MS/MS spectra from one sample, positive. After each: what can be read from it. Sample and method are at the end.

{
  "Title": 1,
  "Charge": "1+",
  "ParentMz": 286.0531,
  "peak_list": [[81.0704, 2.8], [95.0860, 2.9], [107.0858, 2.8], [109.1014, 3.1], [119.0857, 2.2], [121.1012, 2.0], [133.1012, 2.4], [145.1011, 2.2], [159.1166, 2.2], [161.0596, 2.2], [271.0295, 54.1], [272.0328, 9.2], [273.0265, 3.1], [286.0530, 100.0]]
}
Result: Candidate ion formulas, none certain: C15H12NO3S+ 0.62; C9H13NNaO8+ 0.13. The first would be C15H11NO3S as [M+H]+. Small ions: 81.0704 C6H9+. Observed at 415 s.

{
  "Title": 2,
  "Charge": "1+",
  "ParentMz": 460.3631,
  "peak_list": [[57.0706, 12.6, "C4H9+"], [74.0970, 100.0, "C4H12N+"], [81.0704, 15.7, "C6H9+"], [93.0702, 10.4, "C7H9+"], [95.0859, 14.7, "C7H11+"], [107.0494, 7.8, "C7H7O+"], [107.0857, 12.4, "C8H11+"], [109.1016, 13.4, "C8H13+"], [119.0857, 9.2, "C9H11+"], [121.1015, 10.7], [133.1013, 10.2], [137.0596, 12.2, "C8H9O2+"], [147.1169, 9.6], [255.1741, 13.0]]
}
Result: Tentative composition C25H50NO6+. Another ion of the same compound would help confirm this. Confidence 0.53. Observed at 416 s.

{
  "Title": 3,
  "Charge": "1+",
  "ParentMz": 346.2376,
  "peak_list": [[81.0704, 18.3, "C6H9+"], [95.0861, 23.5, "C7H11+"], [107.0859, 24.5, "C8H11+"], [109.1015, 24.0, "C8H13+"], [119.0856, 17.5, "C9H11+"], [121.1015, 16.3], [175.1118, 16.9, "C12H15O+"], [251.1791, 28.1, "C19H23+ (C2H9NO3 lost)"], [269.1898, 100.0, "C19H25O+ (C2H7NO2 lost)"], [270.1929, 18.9], [283.1686, 23.5, "C19H23O2+ (C2H9NO lost)"], [285.1846, 18.2, "C19H25O2+ (C2H7NO lost)"], [301.1792, 16.7, "C19H25O3+ (C2H7N lost)"], [329.1730, 17.8]]
}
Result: Tentative composition C21H32NO3+. Confidence 0.83. Observed at 416 s.

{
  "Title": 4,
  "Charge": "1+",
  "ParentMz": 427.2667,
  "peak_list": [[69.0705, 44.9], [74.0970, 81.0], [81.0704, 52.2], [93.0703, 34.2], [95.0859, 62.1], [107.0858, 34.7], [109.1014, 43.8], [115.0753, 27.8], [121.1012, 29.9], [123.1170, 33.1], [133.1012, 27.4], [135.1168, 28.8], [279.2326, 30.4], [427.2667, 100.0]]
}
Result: Small ions: 115.0753 C6H11O2+, 109.1014 C8H13+, 107.0858 C8H11+, 95.0859 C7H11+, 93.0703 C7H9+, 81.0704 C6H9+. Observed at 418 s.

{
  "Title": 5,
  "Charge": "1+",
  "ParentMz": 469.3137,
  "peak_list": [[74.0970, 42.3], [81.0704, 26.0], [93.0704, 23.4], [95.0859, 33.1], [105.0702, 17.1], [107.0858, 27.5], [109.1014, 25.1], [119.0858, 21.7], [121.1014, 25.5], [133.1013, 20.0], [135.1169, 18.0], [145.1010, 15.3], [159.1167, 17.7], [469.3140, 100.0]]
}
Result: Small ions: 119.0858 C9H11+, 109.1014 C8H13+, 107.0858 C8H11+, 105.0702 C8H9+, 95.0859 C7H11+, 93.0704 C7H9+, 81.0704 C6H9+. Observed at 419 s.

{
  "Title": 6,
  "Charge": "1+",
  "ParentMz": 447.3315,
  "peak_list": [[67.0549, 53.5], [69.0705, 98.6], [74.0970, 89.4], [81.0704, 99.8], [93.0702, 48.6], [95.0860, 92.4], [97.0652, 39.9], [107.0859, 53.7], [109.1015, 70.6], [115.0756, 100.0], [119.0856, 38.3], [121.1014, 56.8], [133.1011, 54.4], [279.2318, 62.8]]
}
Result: Small ions: 119.0856 C9H11+, 115.0756 C6H11O2+, 109.1015 C8H13+, 107.0859 C8H11+, 97.0652 C6H9O+, 95.0860 C7H11+, 93.0702 C7H9+, 81.0704 C6H9+. Observed at 420 s.

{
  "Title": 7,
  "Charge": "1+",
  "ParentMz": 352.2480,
  "peak_list": [[74.0969, 19.9], [81.0704, 26.0, "C6H9+"], [95.0859, 36.0, "C7H11+"], [109.1014, 24.5, "C8H13+"], [133.1011, 25.2], [147.1169, 28.9], [189.1270, 21.8, "C13H17O+"], [201.1275, 19.2], [225.1632, 19.8, "C17H21+"], [229.1951, 52.0, "C17H25+"], [253.1943, 19.2], [271.2047, 100.0], [272.2091, 25.9], [299.2005, 29.9, "C20H27O2+ (2 H2O + NH3 lost)"]]
}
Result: Ion C20H34NO4+, likely [M+NH4]+ of C20H30O4; structure open. Confidence 0.99. Observed at 421 s.

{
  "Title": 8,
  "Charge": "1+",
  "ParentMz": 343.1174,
  "peak_list": [[254.0935, 4.3], [282.0884, 54.1, "C17H14O4+•"], [283.0920, 11.2], [297.0753, 4.2, "C17H13O5+ (C2H6O lost)"], [298.0822, 2.7], [299.0906, 6.1], [309.0757, 5.9, "C18H13O5+ (CH6O lost)"], [310.0831, 21.1, "C18H14O5+•"], [311.0870, 4.9], [314.0786, 3.0], [327.0861, 13.0, "C18H15O6+ (CH4 lost)"], [328.0935, 21.1], [329.0970, 4.6], [343.1173, 100.0, "precursor"]]
}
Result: [M+H]+ of C19H18O6; probably Tetramethylkaempferol, COc1ccc(-c2oc3cc(OC)cc(OC)c3c(=O)c2OC)cc1 or a near isomer. Class: Flavonoids. Confidence 0.70. Observed at 422 s.

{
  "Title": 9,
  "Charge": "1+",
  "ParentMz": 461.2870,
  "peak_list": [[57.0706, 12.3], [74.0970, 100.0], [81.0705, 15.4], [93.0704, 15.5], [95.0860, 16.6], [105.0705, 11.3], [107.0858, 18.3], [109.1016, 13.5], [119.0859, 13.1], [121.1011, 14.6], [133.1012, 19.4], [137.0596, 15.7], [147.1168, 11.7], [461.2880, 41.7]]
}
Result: Small ions: 119.0859 C9H11+, 109.1016 C8H13+, 107.0858 C8H11+, 105.0705 C8H9+, 95.0860 C7H11+, 93.0704 C7H9+. Observed at 424 s.

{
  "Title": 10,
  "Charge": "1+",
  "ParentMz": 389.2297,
  "peak_list": [[57.0706, 3.3, "C4H9+"], [74.0970, 29.2], [81.0703, 2.6], [95.0860, 3.3, "C7H11+"], [109.1016, 2.3], [133.1010, 2.6], [253.1946, 5.7, "C19H25+"], [343.1877, 3.5, "C19H28NaO4+ (C2H6O lost)"], [353.2084, 21.8], [354.2121, 4.8], [371.2191, 69.2, "C21H32NaO4+ (H2O lost)"], [372.2223, 18.4], [373.2256, 2.2], [389.2296, 100.0, "precursor"]]
}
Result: Ion C21H34NaO5+, likely [M+Na]+ of C21H34O5; structure open. Confidence 0.87. Observed at 427 s.

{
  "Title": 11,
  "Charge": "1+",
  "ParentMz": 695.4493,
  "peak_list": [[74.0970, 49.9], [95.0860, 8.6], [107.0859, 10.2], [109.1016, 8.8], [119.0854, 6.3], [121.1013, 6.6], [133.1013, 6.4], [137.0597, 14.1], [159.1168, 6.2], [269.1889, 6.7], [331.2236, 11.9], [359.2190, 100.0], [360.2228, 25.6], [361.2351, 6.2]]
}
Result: Small ions: 119.0854 C9H11+, 109.1016 C8H13+, 107.0859 C8H11+, 95.0860 C7H11+. Observed at 427 s.

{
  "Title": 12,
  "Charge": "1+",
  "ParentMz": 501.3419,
  "peak_list": [[67.0549, 55.4, "C5H7+"], [69.0705, 35.8, "C5H9+"], [74.0970, 58.3], [81.0705, 100.0, "C6H9+"], [93.0704, 55.4, "C7H9+"], [95.0860, 93.8, "C7H11+"], [107.0859, 62.4, "C8H11+"], [109.1015, 59.3, "C8H13+"], [119.0859, 36.5, "C9H11+"], [121.1014, 66.4], [123.0806, 52.8, "C8H11O+"], [133.1013, 41.8], [135.1170, 49.4], [137.0598, 63.5, "C8H9O2+"]]
}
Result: Tentative composition C27H49O8+. Another ion of the same compound would help confirm this. Confidence 0.79. Observed at 428 s.

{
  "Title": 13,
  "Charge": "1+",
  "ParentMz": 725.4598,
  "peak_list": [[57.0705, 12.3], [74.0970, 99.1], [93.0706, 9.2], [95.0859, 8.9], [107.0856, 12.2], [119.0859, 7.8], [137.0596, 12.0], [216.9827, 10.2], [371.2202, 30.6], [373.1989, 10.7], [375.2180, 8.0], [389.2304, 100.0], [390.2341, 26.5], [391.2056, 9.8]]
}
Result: Small ions: 119.0859 C9H11+, 107.0856 C8H11+, 95.0859 C7H11+. Observed at 428 s.

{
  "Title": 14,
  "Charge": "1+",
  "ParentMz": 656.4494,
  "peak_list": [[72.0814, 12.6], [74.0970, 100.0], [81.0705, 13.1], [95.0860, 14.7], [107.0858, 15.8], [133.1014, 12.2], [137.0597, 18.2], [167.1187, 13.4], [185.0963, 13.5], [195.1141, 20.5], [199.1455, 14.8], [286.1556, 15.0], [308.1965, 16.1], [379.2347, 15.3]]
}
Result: Small ions: 107.0858 C8H11+, 95.0860 C7H11+. Observed at 429 s.

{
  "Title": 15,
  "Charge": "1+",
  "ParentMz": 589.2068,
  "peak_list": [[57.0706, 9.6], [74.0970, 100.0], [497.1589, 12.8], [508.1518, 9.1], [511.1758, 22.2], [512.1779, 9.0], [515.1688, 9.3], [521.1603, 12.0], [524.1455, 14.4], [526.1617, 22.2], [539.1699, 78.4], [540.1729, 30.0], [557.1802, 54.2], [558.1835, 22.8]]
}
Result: No confident match or formula. Observed at 429 s.

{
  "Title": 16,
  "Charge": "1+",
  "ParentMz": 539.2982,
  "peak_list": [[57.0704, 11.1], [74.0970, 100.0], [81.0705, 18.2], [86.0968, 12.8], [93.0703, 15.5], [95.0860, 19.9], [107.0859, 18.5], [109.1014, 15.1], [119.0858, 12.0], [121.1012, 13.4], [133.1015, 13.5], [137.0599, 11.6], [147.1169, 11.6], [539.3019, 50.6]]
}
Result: Small ions: 137.0599 C8H9O2+, 119.0858 C9H11+, 109.1014 C8H13+, 107.0859 C8H11+, 95.0860 C7H11+, 93.0703 C7H9+, 86.0968 C5H12N+, 81.0705 C6H9+. Observed at 429 s.

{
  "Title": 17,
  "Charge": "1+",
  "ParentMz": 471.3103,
  "peak_list": [[69.0706, 49.8, "C5H9+"], [74.0970, 98.5], [81.0704, 77.0, "C6H9+"], [93.0703, 60.2, "C7H9+"], [95.0860, 100.0, "C7H11+"], [107.0859, 88.8, "C8H11+"], [109.1015, 88.2, "C8H13+"], [119.0857, 64.1, "C9H11+"], [121.1014, 78.9], [123.1171, 50.3], [133.1013, 83.2], [135.1169, 70.2], [147.1169, 47.8], [159.1167, 52.3]]
}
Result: Tentative composition C29H43O5+. This spectrum alone may not be enough to confirm it. Confidence 0.78. Observed at 430 s.

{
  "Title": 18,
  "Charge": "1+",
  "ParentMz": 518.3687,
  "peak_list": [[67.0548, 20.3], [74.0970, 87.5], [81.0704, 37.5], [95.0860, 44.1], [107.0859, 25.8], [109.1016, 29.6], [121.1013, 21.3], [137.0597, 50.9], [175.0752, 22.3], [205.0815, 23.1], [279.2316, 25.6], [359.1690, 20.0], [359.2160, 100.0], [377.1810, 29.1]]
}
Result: Small ions: 109.1016 C8H13+, 107.0859 C8H11+, 95.0860 C7H11+, 81.0704 C6H9+. Observed at 431 s.

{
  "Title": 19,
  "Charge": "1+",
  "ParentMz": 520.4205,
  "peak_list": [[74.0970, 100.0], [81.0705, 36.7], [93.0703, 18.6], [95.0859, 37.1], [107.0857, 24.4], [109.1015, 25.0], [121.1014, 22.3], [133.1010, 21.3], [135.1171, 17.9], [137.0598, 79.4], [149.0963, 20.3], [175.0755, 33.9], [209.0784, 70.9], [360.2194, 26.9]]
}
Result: Small ions: 137.0598 C8H9O2+, 109.1015 C8H13+, 107.0857 C8H11+, 95.0859 C7H11+, 93.0703 C7H9+, 81.0705 C6H9+. Observed at 432 s.

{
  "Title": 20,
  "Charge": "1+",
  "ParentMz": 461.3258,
  "peak_list": [[69.0705, 20.8, "C5H9+"], [74.0970, 100.0], [81.0705, 56.5, "C6H9+"], [83.0861, 18.3, "C6H11+"], [93.0704, 22.1, "C7H9+"], [95.0860, 46.5, "C7H11+"], [97.0651, 28.3, "C6H9O+"], [107.0857, 29.9, "C8H11+"], [109.1015, 37.9, "C8H13+"], [119.0858, 20.2, "C9H11+"], [121.1012, 20.9], [133.1013, 22.9], [137.0598, 26.2, "C8H9O2+"], [145.1011, 17.8]]
}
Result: Tentative composition C28H45O5+. Confidence 0.59. Observed at 432 s.

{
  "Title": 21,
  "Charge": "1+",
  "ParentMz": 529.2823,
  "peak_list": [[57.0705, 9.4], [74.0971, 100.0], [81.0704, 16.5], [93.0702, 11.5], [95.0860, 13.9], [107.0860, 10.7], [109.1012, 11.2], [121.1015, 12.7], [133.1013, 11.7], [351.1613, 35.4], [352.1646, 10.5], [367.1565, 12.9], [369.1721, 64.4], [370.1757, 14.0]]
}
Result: Small ions: 109.1012 C8H13+, 107.0860 C8H11+, 95.0860 C7H11+, 93.0702 C7H9+, 81.0704 C6H9+. Observed at 433 s.

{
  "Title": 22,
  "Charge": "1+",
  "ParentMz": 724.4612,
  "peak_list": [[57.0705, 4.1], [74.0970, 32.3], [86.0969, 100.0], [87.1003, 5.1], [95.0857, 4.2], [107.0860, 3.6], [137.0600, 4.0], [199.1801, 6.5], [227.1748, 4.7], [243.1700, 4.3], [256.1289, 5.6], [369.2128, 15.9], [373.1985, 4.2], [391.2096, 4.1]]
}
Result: Small ions: 86.0969 C5H12N+, 74.0970 C4H12N+. Possible markers: 86.0969 (leucine or isoleucine immonium). Observed at 433 s.

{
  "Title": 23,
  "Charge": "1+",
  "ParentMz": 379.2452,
  "peak_list": [[74.0970, 8.0], [81.0704, 2.7], [93.0701, 2.8], [95.0859, 3.7], [107.0859, 3.8], [109.1013, 2.7], [119.0859, 2.3], [121.1012, 2.9], [133.1013, 2.6], [137.0599, 2.8], [331.2241, 100.0, "C19H32NaO3+ (CH4O2 lost)"], [332.2277, 23.7], [333.2301, 2.9], [379.2456, 11.5, "precursor"]]
}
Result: Tentative composition C20H36NaO5+. This spectrum alone may not be enough to confirm it. Confidence 0.64. Observed at 433 s.

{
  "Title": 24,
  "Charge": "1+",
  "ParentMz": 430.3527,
  "peak_list": [[57.0706, 12.9, "C4H9+"], [74.0970, 100.0, "C4H12N+"], [81.0704, 12.0, "C6H9+"], [93.0704, 8.7, "C7H9+"], [95.0860, 13.1, "C7H11+"], [105.0702, 7.9, "C8H9+"], [107.0859, 13.0, "C8H11+"], [109.1015, 11.2, "C8H13+"], [119.0858, 8.3, "C9H11+"], [121.1013, 9.4], [133.0649, 44.0, "C9H9O+"], [133.1010, 10.4], [135.1171, 7.4], [191.1796, 14.8, "C14H23+"]]
}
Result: Tentative composition C24H48NO5+. Another ion of the same compound would help confirm this. Confidence 0.88. Observed at 434 s.

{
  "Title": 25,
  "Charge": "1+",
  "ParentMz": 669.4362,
  "peak_list": [[74.0970, 100.0], [81.0704, 21.8, "C6H9+"], [95.0860, 24.0, "C7H11+"], [107.0858, 26.1, "C8H11+"], [109.1015, 22.6, "C8H13+"], [121.1014, 21.2], [131.0856, 20.5], [133.1011, 19.3], [137.0596, 32.6, "C8H9O2+"], [147.0443, 37.5, "C9H7O2+"], [149.0962, 21.2], [173.1325, 18.8], [231.1743, 72.9, "C16H23O+"], [271.2042, 19.0]]
}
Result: Tentative composition C40H61O8+. Confidence 0.77. Observed at 434 s.

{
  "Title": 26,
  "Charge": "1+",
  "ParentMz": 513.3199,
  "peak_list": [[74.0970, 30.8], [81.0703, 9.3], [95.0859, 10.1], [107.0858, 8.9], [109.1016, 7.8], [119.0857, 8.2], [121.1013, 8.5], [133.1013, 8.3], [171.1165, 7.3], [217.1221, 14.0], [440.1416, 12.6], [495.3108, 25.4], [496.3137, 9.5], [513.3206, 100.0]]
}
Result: Losses from the precursor: H2O to 495.3108. Small ions: 119.0857 C9H11+, 109.1016 C8H13+, 107.0858 C8H11+, 95.0859 C7H11+, 81.0703 C6H9+. Observed at 435 s.

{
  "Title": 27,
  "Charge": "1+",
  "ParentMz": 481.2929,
  "peak_list": [[74.0970, 15.5], [81.0704, 8.0, "C6H9+"], [93.0704, 6.4, "C7H9+"], [95.0859, 8.1, "C7H11+"], [105.0701, 5.2, "C8H9+"], [107.0859, 7.8, "C8H11+"], [109.1014, 8.6, "C8H13+"], [119.0856, 4.5, "C9H11+"], [121.1014, 6.5], [133.1015, 6.2], [135.1169, 4.9], [145.1013, 4.3], [159.1169, 4.4], [481.2927, 100.0, "precursor"]]
}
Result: Ion formula C28H42NaO5+; adduct and structure open. Another ion of the same compound would help confirm this. Confidence 0.91. Observed at 436 s.

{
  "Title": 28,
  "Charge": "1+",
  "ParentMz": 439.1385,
  "peak_list": [[71.0861, 21.2, "C5H11+"], [74.0970, 15.6], [81.0704, 11.4, "C6H9+"], [93.0703, 7.2, "C7H9+"], [95.0859, 12.2, "C7H11+"], [107.0858, 10.1, "C8H11+"], [109.1015, 8.6, "C8H13+"], [121.1014, 9.2], [133.1013, 7.2], [365.1018, 21.7, "C21H17O6+ (C3H6O2 lost)"], [383.1119, 12.9, "C21H19O7+ (C3H4O lost)"], [397.1281, 51.8, "C22H21O7+ (C2H2O lost)"], [398.1314, 13.6], [439.1385, 100.0, "precursor"]]
}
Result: [M+H]+ of C24H22O8; best candidate, uncertain: Kotanin, COc1cc(C)c2c(OC)cc(=O)oc2c1-c1c(OC)cc(C)c2c(OC)cc(=O)oc12. Confidence 0.52. Observed at 437 s.
Candidates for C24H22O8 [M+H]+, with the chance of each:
- 0.52 Kotanin, COc1cc(C)c2c(OC)cc(=O)oc2c1-c1c(OC)cc(C)c2c(OC)cc(=O)oc12
- 0.13 COc1cc2oc(=O)cc(OC)c2c(C)c1-c1c(OC)cc(C)c2c(OC)cc(=O)oc12
- 0.03 Isokotanin A, COc1cc2oc(=O)cc(OC)c2c(C)c1-c1c(OC)cc2oc(=O)cc(OC)c2c1C
- 0.32 none of these

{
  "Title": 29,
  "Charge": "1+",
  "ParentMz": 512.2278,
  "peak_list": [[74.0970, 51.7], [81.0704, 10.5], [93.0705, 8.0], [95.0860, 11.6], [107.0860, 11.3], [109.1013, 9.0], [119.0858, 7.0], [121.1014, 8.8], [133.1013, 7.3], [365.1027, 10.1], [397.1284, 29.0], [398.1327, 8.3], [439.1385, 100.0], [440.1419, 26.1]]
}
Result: Small ions: 119.0858 C9H11+, 109.1013 C8H13+, 107.0860 C8H11+, 95.0860 C7H11+, 93.0705 C7H9+, 81.0704 C6H9+. Observed at 437 s.

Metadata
Source given for the study: environmental samples
Mass spectrometer: Q Exactive HF
Preparation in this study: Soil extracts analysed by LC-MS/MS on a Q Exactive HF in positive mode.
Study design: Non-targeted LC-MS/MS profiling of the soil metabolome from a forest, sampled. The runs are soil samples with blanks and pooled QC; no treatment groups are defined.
Material: forest soil
Method: positive mode LC-MS/MS, Q Exactive HF
Setting: forest
Project: Tuebingen Forest Soil Meta-Metabolome
Tags: Soil, Meta-Metabolome
